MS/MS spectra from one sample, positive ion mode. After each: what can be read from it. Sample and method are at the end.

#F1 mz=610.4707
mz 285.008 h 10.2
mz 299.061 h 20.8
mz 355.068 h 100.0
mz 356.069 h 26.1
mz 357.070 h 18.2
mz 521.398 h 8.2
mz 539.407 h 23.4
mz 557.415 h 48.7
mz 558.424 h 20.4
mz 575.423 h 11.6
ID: C35H64NO7+; most likely C35H60O7 as [M+NH4]+. No structure assigned. Much of the strong signal is not assigned to this ion. It comes off at 1683 s.

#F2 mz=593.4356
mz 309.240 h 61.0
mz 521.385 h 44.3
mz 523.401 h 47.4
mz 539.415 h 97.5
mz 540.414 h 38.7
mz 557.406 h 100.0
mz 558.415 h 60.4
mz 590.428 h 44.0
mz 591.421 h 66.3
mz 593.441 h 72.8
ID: Ion formula probably C35H61O7+. Another ion of the same compound would help confirm this. It comes off at 1683 s.

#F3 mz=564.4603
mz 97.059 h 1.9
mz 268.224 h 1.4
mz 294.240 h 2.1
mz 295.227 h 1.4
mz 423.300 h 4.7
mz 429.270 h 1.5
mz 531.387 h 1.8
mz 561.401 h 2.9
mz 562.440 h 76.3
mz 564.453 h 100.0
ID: Candidate ion formulas, none certain: C34H62NO5+, score 0.30. It comes off at 1684 s.

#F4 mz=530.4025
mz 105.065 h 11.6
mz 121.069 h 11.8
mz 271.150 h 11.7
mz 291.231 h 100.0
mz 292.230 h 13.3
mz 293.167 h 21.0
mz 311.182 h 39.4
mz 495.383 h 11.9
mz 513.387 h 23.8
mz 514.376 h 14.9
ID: Ion formula probably C29H56NO7+. This scan alone may not settle the call. It comes off at 1691 s.

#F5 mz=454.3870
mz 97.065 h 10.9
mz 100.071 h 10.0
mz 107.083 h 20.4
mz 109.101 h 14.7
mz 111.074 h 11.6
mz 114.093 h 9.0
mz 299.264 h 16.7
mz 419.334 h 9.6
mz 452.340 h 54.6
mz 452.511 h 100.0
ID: Small ions: 109.101 C8H13+. It comes off at 1697 s.

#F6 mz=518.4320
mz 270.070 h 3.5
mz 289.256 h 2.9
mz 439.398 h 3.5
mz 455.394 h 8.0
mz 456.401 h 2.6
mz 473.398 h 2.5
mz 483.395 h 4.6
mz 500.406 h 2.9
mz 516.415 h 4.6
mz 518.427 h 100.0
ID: Losses from the precursor: H2O + NH3 to 483.395. Candidate ion formulas, none certain: C31H56N3O3+, score 0.15. It comes off at 1701 s.

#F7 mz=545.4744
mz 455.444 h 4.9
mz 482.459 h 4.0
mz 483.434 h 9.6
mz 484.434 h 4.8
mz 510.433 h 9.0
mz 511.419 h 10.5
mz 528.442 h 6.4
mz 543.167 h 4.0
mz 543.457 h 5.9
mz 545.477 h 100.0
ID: Losses from the precursor: NH3 to 528.442, H2O + NH3 to 510.433. It comes off at 1709 s.

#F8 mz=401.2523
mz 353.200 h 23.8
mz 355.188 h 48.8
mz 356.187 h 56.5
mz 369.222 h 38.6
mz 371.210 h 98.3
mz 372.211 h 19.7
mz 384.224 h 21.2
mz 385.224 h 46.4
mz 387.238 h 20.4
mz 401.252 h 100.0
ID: Losses from the precursor: NH3 to 384.224, CH4O to 369.222. It comes off at 1715 s.

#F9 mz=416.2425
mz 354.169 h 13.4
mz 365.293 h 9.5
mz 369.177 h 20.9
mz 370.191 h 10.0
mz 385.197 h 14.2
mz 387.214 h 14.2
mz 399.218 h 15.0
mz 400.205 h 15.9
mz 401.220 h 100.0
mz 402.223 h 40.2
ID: Losses from the precursor: CH5N to 385.197. It comes off at 1717 s.

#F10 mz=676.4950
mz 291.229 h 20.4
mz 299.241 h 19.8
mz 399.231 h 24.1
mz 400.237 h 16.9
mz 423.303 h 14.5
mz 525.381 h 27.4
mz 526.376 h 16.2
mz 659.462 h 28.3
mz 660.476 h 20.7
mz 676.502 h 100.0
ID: Ion formula probably C36H70NO10+. This scan alone may not settle the call. Confidence 0.60. It comes off at 1721 s.
Fragment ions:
676.502 C36H70NO10+ (precursor)
659.462 C36H67O10+ loss of NH3
291.229 C19H31O2+

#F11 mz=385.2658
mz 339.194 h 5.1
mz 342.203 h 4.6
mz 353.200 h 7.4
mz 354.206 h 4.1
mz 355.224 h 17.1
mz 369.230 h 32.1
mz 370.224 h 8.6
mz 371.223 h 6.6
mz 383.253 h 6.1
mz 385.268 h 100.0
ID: Candidate ion formulas, none certain: C27H33N2+, score 0.08. It comes off at 1722 s.

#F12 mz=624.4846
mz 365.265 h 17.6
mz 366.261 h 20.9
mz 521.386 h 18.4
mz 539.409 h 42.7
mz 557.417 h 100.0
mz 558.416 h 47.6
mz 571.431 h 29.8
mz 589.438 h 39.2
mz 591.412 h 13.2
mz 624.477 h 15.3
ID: Candidate ion formulas, none certain: C36H66NO7+, score 0.63. Assuming C36H66NO7+: fragment formulas: 589.438 C36H61O6+, 571.431 C36H59O5+, 558.416 C34H56NO5+, 557.417 C35H57O5+, 539.409 C35H55O4+, 521.386 C31H53O6+, 366.261 C21H36NO4+, 365.265 C22H37O4+. It comes off at 1725 s.

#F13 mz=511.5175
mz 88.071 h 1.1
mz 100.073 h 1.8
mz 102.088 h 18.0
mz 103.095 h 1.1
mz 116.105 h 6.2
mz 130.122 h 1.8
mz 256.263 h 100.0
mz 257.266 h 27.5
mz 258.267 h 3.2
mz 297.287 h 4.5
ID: Possibly a dimer of the ion at 256.263. Candidate ion formulas, none certain: C32H67N2O2+, score 0.14. It comes off at 1728 s.

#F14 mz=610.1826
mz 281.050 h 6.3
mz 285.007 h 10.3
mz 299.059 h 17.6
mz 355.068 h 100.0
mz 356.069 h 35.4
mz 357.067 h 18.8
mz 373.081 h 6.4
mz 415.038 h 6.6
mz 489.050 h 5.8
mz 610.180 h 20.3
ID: Reads as siloxane background ion. Confidence 0.95. It comes off at 1737 s.

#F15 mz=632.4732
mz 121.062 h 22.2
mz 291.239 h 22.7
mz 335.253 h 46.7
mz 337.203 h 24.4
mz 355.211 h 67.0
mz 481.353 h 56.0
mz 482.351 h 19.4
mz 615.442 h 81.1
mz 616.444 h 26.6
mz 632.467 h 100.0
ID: Losses from the precursor: NH3 to 615.442. It comes off at 1739 s.

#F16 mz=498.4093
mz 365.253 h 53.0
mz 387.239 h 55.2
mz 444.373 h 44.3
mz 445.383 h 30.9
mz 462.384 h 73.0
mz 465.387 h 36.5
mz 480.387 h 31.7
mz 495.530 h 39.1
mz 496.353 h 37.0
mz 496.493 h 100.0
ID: Losses from the precursor: 2 H2O to 462.384, 3 H2O to 444.373. It comes off at 1744 s.

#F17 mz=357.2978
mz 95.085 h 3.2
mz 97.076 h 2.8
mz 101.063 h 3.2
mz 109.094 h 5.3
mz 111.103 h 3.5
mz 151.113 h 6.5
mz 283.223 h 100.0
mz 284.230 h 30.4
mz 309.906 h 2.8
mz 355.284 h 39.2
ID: Small ions: 151.113 C10H15O+. Candidate ion formulas, none certain: C21H41O4+, score 0.44. It comes off at 1749 s.

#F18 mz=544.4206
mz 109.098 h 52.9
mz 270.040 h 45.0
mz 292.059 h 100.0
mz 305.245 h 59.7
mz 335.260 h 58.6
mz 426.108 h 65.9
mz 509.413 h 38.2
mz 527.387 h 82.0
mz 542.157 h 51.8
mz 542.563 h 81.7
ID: Ion formula probably C30H58NO7+. This scan alone may not settle the call. Much of the strong signal is not assigned to this ion. It comes off at 1755 s.

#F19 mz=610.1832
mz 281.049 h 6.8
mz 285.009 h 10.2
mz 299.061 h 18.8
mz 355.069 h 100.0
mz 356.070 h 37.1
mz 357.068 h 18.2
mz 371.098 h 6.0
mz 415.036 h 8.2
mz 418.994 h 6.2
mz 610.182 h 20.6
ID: Reads as siloxane background ion. Confidence 0.95. It comes off at 1759 s.

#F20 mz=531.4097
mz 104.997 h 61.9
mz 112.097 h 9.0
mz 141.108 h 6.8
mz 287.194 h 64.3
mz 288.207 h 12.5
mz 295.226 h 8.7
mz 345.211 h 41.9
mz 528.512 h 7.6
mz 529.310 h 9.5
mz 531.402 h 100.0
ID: Ion formula probably C30H59O5S+. Confidence 0.63. It comes off at 1774 s.
Fragment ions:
531.402 C30H59O5S+ (precursor)
345.211 C18H33O4S+ loss of C12H26O
295.226 C18H31O3+
Chance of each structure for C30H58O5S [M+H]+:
44% Didodecyl 3,3'-sulphinylbispropionate, CCCCCCCCCCCCOC(=O)CC[S+]([O-])CCC(=O)OCCCCCCCCCCCC
56% something else

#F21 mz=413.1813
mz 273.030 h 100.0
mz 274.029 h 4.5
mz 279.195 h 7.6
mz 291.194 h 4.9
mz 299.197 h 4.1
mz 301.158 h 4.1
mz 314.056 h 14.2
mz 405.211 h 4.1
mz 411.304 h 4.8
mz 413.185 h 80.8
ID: Ion formula probably C22H31NaO4P+. Another ion of the same compound would help confirm this. Confidence 0.51. It comes off at 1776 s.
Fragment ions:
413.185 C22H31NaO4P+ (precursor)
273.030 C12H11NaO4P+ loss of C10H20

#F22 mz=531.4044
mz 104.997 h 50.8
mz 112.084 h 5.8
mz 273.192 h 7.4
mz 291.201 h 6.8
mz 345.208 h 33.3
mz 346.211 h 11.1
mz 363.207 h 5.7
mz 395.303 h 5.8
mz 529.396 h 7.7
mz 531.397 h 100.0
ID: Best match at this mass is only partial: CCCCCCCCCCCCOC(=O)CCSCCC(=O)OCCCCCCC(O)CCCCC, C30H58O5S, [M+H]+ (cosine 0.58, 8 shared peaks). It comes off at 1777 s.

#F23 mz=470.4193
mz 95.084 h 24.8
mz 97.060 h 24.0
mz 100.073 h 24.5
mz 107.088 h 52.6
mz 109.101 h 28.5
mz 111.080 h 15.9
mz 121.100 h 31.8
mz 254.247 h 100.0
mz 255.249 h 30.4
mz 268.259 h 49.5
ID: Ion formula probably C28H56NO4+. Confidence 0.85. It comes off at 1777 s.
Fragment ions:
268.259 C17H34NO+
254.247 C16H32NO+
121.100 C9H13+
111.080 C7H11O+
109.101 C8H13+
95.084 C7H11+

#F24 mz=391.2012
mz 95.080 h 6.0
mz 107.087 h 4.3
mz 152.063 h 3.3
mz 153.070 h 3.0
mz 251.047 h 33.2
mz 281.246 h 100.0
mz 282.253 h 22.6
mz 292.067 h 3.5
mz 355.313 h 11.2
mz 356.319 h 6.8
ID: Ion formula probably C22H32O4P+. This scan alone may not settle the call. Much of the strong signal is not assigned to this ion. It comes off at 1779 s.

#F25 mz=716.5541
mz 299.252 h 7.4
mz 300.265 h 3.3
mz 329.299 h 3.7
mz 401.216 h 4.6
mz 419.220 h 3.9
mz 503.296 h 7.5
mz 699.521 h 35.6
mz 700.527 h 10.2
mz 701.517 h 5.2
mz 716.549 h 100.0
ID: Ion formula probably C36H78NO12+. This spectrum alone may not be enough to confirm it. It comes off at 1802 s.

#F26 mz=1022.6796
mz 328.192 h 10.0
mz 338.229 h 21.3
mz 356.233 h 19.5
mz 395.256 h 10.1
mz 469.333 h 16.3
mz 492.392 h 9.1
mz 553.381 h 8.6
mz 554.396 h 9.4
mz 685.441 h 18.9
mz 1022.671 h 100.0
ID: Likely Surfactin, CCCCCCCCCCCC1CC(=O)NC(CCC(=O)O)C(=O)NC(CC(C)C)C(=O)NC(CC(C)C)C(=O)NC(C(C)C)C(=O)NC(CC(=O)O)C(=O)NC(CC(C)C)C(=O)NC(CC(C)C)C(=O)O1 or a close isomer (C52H91N7O13, [M+H]+). Likely class: Peptidomimetics. Confidence 0.75. It comes off at 1803 s.
Chance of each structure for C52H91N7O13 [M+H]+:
14% Surfactin B, CC(C)CCCCCCCCC1CC(=O)NC(CCC(=O)O)C(=O)NC(CC(C)C)C(=O)NC(CC(C)C)C(=O)NC(C(C)C)C(=O)NC(CC(=O)O)C(=O)NC(CC(C)C)C(=O)NC(CC(C)C)C(=O)O1
6% Surfactin, CCCCCCCCCCCC1CC(=O)NC(CCC(=O)O)C(=O)NC(CC(C)C)C(=O)NC(CC(C)C)C(=O)NC(C(C)C)C(=O)NC(CC(=O)O)C(=O)NC(CC(C)C)C(=O)NC(CC(C)C)C(=O)O1
80% something else

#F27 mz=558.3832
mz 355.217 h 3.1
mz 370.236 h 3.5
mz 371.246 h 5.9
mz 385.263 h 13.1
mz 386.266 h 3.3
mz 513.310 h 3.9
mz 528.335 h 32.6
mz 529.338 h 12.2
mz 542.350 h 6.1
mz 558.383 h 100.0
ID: Ion formula probably C39H48N3+. Confidence 0.65. It comes off at 1809 s.
Fragment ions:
558.383 C39H48N3+ (precursor)
542.350 C38H44N3+ loss of CH4
528.335 C37H42N3+ loss of C2H6
385.263 C27H33N2+ loss of C12H15N
371.246 C26H31N2+ loss of C13H17N
355.217 C25H27N2+

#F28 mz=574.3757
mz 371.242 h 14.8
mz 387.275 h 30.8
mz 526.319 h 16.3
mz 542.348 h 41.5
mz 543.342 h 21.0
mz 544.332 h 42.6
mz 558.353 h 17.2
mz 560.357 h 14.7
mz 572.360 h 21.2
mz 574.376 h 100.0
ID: Losses from the precursor: CH4O to 542.348. It comes off at 1809 s.

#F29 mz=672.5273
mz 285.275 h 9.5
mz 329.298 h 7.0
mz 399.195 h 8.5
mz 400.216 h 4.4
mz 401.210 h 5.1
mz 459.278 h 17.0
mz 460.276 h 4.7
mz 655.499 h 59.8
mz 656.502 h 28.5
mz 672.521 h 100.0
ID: Losses from the precursor: NH3 to 655.499. It comes off at 1810 s.

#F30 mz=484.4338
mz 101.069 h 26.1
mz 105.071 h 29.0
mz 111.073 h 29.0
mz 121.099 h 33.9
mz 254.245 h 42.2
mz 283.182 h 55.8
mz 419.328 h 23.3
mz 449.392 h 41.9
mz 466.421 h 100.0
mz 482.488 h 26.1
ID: Losses from the precursor: H2O to 466.421, H2O + NH3 to 449.392. Small ions: 101.069 C4H9N2O+. It comes off at 1810 s.

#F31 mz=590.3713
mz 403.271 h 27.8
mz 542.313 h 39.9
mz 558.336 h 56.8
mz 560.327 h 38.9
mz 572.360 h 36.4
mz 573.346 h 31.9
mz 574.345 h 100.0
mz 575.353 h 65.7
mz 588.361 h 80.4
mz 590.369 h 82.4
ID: Losses from the precursor: NH3 to 573.346, H2O to 572.360. Candidate ion formulas, none certain: C39H48N3O2+, score 0.11. It comes off at 1811 s.

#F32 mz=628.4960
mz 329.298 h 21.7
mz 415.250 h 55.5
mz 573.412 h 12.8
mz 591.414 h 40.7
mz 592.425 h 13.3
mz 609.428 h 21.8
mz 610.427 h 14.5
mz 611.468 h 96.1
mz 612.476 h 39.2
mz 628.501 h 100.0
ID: Ion formula probably C32H70NO10+. This scan alone may not settle the call. It comes off at 1815 s.

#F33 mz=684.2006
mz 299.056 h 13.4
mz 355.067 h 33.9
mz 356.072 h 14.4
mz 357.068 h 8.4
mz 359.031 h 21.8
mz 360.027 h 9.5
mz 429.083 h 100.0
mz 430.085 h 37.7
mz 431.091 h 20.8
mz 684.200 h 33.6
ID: Reads as siloxane background ion. Confidence 0.95. It comes off at 1825 s.

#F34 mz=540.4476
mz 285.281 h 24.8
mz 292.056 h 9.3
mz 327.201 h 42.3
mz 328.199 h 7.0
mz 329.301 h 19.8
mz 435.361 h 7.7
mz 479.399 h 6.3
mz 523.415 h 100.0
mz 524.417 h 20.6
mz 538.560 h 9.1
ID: [M+NH4]+ of C28H58O8; a weak lead is CCCCCCCCCCCCCCOCCOCCOCCOCCOCCOCCOCCO or something close to it. Confidence 0.61. It comes off at 1828 s.
Fragment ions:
523.415 C28H59O8+ loss of NH3
435.361 C24H51O6+ loss of C4H11NO2
328.199 C13H30NO8+
327.201 C14H31O8+
285.281 C18H37O2+
Chance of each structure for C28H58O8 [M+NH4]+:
61% CCCCCCCCCCCCCCOCCOCCOCCOCCOCCOCCOCCO
39% something else

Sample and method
Species: Bacteria (unidentified marine isolate)
MS platform: micrOTOF-Q II
Insecticidal activity class: C
Material: bacterial culture extract
Extract: ethyl acetate
Method: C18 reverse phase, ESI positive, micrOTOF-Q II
Medium: A1 liquid medium
Study: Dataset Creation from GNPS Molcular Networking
Tags: Marine, Bacteria
Accession: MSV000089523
